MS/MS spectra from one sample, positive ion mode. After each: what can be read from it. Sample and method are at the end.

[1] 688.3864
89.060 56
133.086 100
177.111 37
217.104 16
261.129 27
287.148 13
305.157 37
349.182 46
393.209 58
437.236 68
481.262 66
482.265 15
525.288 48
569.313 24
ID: Fragments with one fitting formula: 89.060 C4H9O2+. Elutes at 4.5 min.

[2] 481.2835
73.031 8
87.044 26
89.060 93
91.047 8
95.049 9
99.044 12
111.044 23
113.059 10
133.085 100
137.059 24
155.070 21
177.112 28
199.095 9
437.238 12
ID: Tentative formulas, best first: C26H41O8+, score 0.09. Fragments with one fitting formula: 89.060 C4H9O2+, 87.044 C4H7O2+. Elutes at 4.5 min.

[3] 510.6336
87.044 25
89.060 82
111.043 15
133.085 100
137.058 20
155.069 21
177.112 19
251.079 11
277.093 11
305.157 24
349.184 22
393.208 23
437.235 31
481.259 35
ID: Fragments with one fitting formula: 89.060 C4H9O2+, 87.044 C4H7O2+. Elutes at 4.5 min.

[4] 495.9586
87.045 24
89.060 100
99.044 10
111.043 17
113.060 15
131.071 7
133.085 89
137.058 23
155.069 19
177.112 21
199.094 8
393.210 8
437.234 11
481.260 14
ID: Fragments with one fitting formula: 89.060 C4H9O2+, 87.045 C4H7O2+. Elutes at 4.5 min.

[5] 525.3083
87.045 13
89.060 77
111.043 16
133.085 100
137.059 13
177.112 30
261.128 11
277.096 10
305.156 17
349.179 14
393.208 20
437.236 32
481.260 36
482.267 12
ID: Fragments with one fitting formula: 89.060 C4H9O2+, 87.045 C4H7O2+. Elutes at 4.6 min.

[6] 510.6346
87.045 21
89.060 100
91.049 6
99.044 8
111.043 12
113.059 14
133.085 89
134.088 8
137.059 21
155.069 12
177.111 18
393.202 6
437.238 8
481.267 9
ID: Fragments with one fitting formula: 89.060 C4H9O2+, 87.045 C4H7O2+. Elutes at 4.6 min.

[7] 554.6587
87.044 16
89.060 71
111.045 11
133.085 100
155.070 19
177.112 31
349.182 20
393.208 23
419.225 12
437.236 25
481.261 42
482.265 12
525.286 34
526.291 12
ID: Fragments with one fitting formula: 111.045 C6H7O2+, 89.060 C4H9O2+, 87.044 C4H7O2+. Elutes at 4.6 min.

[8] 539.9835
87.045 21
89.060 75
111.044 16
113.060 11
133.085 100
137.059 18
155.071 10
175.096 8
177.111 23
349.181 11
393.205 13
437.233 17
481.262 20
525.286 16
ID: Fragments with one fitting formula: 89.060 C4H9O2+, 87.045 C4H7O2+. Elutes at 4.6 min.

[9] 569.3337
87.044 18 C4H7O2+
89.060 58
133.085 100
137.057 12 C3H9N2O4+
177.111 26
261.127 10 C19H17O+
277.095 10
305.156 12
349.179 22 C23H25O3+
393.208 23
437.235 30
481.263 32 C30H33N4O2+ (CH12O4 lost)
525.287 33
567.298 10
ID: Tentative composition C31H45N4O6+. Another ion of the same compound would help confirm this. Elutes at 4.6 min.

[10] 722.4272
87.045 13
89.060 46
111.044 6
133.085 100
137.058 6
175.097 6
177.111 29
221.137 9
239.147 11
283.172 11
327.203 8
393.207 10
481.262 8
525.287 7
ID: Tentative formulas, best first: C42H60NO9+, score 0.12; C35H64NO14+, score 0.12; C35H65NO12P+, score 0.10. Fragments with one fitting formula: 89.060 C4H9O2+, 87.045 C4H7O2+. Elutes at 4.7 min.

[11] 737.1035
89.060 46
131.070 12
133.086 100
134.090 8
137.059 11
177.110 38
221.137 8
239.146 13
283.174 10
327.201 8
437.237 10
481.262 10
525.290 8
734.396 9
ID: Fragments with one fitting formula: 89.060 C4H9O2+. Elutes at 4.7 min.

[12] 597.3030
95.086 5 C7H11+
98.985 6 H4O4P+
155.010 10 C3H8O5P+
173.021 5 C3H10O6P+
245.231 4
263.237 6 C18H31O+
337.273 100 C21H37O3+
338.277 17
ID: Tentatively the lipid LPI 18:2 (C27H49O12P, [M+H]+). Elutes at 6.6 min.

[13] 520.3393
86.097 5 C5H12N+
104.107 12 C5H14NO+
125.001 5
146.981 21
184.073 100 C5H15NO4P+
185.075 9
258.110 6
313.275 25 C19H37O3+
314.277 7
337.274 6 C21H37O3+
459.247 17
518.323 8
520.340 13 precursor
ID: Tentatively the lipid LPC 18:2 (C26H50NO7P, [M+H]+). Elutes at 6.9 min.

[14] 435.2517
81.070 19 C6H9+
95.086 23 C7H11+
98.984 57 H4O4P+
107.086 9 C8H11+
109.101 21 C8H13+
133.103 15
147.115 10
149.132 9 C11H17+
155.010 83 C3H8O5P+
173.021 14 C3H10O6P+
245.227 10 C18H29+
263.236 29 C18H31O+
337.275 100 C21H37O3+ (H3PO4 lost)
338.279 22
ID: Probably LPA 18:2, C21H39O7P, as [M+H]+. This scan alone may not settle the call. Elutes at 7.1 min.

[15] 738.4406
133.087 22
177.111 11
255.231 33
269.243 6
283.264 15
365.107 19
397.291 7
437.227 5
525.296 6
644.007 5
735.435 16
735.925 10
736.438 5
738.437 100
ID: Tentative formulas, best first: C39H64NO12+, score 0.16. Elutes at 7.3 min.

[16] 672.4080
89.060 6 C4H9O2+
133.085 12 C6H13O3+
255.234 67 C16H31O2+
256.236 10
257.239 3
283.263 4 C18H35O2+
669.390 17
669.893 15
670.398 6
672.401 100
ID: Tentative composition C33H63KNO10+. Another ion of the same compound would help confirm this. Elutes at 7.5 min.

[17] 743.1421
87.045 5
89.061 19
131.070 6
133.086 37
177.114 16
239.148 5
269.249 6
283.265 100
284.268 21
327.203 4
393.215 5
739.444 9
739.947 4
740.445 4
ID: Fragments with one fitting formula: 89.061 C4H9O2+, 87.045 C4H7O2+. Elutes at 7.6 min.

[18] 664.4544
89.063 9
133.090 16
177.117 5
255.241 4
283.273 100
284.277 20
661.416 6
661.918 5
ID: Tentative composition C32H67NNaO11+. Another ion of the same compound would help confirm this. Much of the strong signal is not assigned to this ion. Elutes at 8.0 min.

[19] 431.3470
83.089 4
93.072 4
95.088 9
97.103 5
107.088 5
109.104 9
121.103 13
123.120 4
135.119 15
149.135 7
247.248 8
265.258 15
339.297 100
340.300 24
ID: Tentative formulas, best first: C23H47N2O5+, score 0.43. Elutes at 8.2 min.

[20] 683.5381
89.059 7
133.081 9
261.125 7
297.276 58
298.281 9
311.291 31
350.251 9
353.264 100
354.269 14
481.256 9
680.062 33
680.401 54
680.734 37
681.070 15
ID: Tentative composition C38H76NaO8+. This scan alone may not settle the call. Much of the strong signal is not assigned to this ion. Elutes at 8.4 min.

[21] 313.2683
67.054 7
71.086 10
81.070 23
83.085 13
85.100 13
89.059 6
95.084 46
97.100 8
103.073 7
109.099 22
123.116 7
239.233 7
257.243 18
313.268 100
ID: Fragments with one fitting formula: 97.100 C7H13+, 89.059 C4H9O2+, 85.100 C6H13+, 83.085 C6H11+, 71.086 C5H11+, 67.054 C5H7+. Elutes at 8.5 min.

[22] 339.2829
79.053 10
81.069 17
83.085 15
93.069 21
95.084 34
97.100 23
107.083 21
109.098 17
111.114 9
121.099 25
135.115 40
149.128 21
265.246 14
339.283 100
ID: Tentative composition C21H40OP+. May be an in-source fragment. Elutes at 8.5 min.

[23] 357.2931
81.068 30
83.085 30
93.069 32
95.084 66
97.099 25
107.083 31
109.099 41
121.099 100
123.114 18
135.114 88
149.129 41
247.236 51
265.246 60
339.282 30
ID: Neutral losses: H2O to 339.282. Fragments with one fitting formula: 83.085 C6H11+. Elutes at 8.5 min.

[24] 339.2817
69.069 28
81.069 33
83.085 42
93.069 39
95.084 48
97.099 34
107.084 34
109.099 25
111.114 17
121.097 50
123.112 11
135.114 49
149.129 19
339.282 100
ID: Fragments with one fitting formula: 83.085 C6H11+, 69.069 C5H9+. Elutes at 8.5 min.

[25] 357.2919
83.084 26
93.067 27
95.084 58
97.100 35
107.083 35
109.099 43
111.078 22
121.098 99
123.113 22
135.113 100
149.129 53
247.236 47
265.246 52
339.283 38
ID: Neutral losses: H2O to 339.283. Fragments with one fitting formula: 97.100 C7H13+, 83.084 C6H11+. Elutes at 8.5 min.

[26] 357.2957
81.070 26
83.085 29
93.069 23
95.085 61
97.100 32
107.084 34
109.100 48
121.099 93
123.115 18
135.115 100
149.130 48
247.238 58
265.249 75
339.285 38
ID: Tentative composition C21H41O4+. Another ion of the same compound would help confirm this. Much of the strong signal is not assigned to this ion. Elutes at 8.6 min.

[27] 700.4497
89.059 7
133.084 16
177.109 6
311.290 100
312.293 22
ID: Tentative composition C35H68NNaO9P+. This scan alone may not settle the call. Much of the strong signal is not assigned to this ion. Elutes at 8.7 min.

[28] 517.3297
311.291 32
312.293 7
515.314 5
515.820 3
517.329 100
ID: Tentative formulas, best first: C27H50O7P+, score 0.21. Elutes at 9.3 min.

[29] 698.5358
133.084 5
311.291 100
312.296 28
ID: Composition C36H76NO11+; not identified further. This scan alone may not settle the call. Much of the strong signal is not assigned to this ion. Elutes at 9.5 min.

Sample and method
Source given for the study: food metagenome
Instrument: maXis
Extract: ethanol-water
Material: food
Method: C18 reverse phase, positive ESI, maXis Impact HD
Study: GFOP - Food - Plate1-26;28
Tags: Food, Global FoodOmics, GFOP, Beverage
